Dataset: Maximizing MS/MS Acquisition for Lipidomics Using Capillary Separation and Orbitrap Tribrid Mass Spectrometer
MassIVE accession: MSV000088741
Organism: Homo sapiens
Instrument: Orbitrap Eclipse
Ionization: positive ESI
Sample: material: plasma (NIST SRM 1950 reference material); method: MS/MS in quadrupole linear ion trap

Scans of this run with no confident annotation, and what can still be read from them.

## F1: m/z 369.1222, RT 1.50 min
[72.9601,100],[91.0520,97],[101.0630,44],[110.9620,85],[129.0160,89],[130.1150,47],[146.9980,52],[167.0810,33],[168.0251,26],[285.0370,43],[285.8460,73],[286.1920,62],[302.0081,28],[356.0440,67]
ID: No confident match or formula.

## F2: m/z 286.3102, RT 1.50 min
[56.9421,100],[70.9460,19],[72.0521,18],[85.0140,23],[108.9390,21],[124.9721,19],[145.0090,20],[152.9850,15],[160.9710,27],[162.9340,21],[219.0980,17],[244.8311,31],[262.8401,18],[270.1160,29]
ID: Tentative composition C18H40NO+. Much of the strong signal is not assigned to this ion.

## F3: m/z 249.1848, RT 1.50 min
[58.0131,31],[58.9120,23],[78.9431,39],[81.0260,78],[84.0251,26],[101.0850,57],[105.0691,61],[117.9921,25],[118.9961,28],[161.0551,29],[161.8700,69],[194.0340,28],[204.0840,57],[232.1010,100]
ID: Tentative composition C16H25O2+. Much of the strong signal is not assigned to this ion.

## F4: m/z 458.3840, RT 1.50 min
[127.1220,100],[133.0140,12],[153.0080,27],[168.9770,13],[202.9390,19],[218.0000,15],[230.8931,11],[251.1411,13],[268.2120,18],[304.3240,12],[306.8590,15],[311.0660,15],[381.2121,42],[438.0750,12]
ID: No confident match or formula.

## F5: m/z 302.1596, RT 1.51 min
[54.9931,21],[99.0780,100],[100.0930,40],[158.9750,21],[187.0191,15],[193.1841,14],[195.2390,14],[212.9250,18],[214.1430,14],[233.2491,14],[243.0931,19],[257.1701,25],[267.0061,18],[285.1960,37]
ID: Composition C14H24NO6+; not identified further. This scan alone may not settle the call. Much of the strong signal is not assigned to this ion.

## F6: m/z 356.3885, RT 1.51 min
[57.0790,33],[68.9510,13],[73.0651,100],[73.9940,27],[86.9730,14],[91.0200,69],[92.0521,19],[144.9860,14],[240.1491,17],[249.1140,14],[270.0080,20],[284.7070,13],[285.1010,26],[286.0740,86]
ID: Tentative composition C23H50NO+. Much of the strong signal is not assigned to this ion.

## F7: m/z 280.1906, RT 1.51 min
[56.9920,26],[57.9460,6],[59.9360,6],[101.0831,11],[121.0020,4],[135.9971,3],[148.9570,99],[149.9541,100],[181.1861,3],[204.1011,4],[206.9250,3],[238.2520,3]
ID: Tentative composition C16H26NO3+. Much of the strong signal is not assigned to this ion.

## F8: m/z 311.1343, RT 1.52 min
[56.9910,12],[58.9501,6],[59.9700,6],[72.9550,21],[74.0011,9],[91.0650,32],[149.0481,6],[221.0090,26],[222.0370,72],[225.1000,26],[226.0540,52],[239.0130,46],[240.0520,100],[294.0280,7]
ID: Likely siloxane background ion. This scan alone may not settle the call. Estimated probability 0.93.

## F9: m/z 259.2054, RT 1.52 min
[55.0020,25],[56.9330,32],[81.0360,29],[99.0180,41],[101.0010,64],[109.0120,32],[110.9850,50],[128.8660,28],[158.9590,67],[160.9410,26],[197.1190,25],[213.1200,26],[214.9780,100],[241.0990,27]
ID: Not annotated.

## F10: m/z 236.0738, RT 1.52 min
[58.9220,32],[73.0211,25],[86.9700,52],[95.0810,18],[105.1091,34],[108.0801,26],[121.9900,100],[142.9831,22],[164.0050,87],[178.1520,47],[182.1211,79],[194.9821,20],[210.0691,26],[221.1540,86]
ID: Not annotated.

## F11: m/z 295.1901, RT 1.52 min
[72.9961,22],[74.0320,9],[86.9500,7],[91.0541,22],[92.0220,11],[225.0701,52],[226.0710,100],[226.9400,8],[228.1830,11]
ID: Likely siloxane background ion. This scan alone may not settle the call. Estimated probability 0.93.

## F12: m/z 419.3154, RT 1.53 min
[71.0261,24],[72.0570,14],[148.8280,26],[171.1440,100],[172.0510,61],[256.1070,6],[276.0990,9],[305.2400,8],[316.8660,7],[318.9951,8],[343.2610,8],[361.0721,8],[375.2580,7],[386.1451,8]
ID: Tentative composition C26H43O4+. Much of the strong signal is not assigned to this ion.

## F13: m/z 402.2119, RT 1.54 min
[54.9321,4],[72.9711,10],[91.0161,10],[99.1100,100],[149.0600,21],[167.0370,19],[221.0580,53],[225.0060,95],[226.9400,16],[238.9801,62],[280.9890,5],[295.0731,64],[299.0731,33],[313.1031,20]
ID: Likely siloxane background ion. This scan alone may not settle the call. Estimated probability 0.93.

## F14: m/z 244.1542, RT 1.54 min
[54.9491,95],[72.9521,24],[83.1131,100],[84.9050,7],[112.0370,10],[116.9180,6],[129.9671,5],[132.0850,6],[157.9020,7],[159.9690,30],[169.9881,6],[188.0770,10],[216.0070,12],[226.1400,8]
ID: Tentative composition C12H22NO4+. Much of the strong signal is not assigned to this ion.

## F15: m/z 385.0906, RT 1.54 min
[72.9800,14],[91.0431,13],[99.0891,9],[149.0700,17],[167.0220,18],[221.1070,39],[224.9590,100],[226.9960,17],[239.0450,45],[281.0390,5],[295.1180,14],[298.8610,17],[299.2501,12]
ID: Likely siloxane background ion. This scan alone may not settle the call. Estimated probability 0.93.

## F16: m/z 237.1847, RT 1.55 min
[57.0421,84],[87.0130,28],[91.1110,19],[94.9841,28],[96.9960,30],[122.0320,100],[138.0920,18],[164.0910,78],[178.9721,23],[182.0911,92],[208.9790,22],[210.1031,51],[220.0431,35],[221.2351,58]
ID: Tentative composition C15H25O2+. Much of the strong signal is not assigned to this ion.

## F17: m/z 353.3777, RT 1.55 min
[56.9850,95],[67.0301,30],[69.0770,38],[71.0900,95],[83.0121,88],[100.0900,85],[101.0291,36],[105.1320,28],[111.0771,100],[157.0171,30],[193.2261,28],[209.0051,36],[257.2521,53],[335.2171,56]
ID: No confident match or formula.

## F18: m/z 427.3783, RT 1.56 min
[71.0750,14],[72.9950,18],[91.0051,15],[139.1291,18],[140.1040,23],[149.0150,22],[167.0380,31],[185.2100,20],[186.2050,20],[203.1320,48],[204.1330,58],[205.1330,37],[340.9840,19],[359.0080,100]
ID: Composition C26H51O4+; not identified further. This scan alone may not settle the call. Much of the strong signal is not assigned to this ion.

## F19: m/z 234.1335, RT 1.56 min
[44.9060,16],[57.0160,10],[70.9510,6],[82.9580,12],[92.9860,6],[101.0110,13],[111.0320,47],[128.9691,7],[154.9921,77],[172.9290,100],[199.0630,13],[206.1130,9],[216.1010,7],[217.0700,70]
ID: Tentative composition C10H20NO5+. Much of the strong signal is not assigned to this ion.

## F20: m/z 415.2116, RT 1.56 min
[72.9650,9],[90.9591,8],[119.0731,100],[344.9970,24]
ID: Tentative composition C24H31O6+. This scan alone may not settle the call. Much of the strong signal is not assigned to this ion.

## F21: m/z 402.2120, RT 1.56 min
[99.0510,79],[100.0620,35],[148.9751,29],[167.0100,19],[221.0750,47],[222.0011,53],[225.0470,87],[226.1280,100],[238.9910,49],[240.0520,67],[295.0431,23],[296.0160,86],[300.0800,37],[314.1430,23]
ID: Likely siloxane background ion. This scan alone may not settle the call. Estimated probability 0.93.

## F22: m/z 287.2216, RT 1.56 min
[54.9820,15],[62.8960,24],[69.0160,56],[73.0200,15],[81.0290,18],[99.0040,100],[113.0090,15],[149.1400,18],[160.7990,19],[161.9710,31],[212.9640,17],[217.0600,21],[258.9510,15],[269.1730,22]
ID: Tentative composition C16H31O4+. Much of the strong signal is not assigned to this ion.

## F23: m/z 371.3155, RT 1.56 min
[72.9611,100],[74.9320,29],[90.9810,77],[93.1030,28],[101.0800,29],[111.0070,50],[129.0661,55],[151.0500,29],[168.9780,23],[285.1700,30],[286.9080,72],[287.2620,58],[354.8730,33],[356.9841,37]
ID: Unknown.

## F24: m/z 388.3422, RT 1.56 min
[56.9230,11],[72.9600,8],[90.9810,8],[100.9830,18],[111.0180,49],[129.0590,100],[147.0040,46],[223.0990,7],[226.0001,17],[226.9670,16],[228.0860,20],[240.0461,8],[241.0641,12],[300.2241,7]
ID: Tentative composition C22H46NO4+. Much of the strong signal is not assigned to this ion.

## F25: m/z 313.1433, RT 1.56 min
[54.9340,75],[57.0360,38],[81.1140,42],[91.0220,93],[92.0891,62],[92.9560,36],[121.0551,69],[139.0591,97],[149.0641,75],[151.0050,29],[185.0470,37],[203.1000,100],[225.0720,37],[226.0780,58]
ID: Unknown.

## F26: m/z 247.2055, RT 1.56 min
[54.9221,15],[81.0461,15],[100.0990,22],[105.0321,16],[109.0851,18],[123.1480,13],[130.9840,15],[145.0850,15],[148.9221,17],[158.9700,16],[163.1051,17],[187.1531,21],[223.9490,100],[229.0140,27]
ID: Unassigned.

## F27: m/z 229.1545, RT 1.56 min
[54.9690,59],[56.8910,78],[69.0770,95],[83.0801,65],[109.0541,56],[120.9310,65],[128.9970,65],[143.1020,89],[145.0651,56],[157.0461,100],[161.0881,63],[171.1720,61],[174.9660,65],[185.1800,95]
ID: Tentative composition C11H21N2O3+. This scan alone may not settle the call. Much of the strong signal is not assigned to this ion.

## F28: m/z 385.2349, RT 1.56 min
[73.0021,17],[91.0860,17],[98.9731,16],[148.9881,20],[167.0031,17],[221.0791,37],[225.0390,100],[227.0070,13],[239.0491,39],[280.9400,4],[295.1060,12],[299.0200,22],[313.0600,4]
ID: Composition C22H34NaO4+; not identified further. Another ion of the same compound would help confirm this. Much of the strong signal is not assigned to this ion.

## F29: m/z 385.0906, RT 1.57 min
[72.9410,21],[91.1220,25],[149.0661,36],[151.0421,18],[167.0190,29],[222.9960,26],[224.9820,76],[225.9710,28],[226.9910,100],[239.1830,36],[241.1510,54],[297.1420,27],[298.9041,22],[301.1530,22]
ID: Likely siloxane background ion. This scan alone may not settle the call. Estimated probability 0.93.
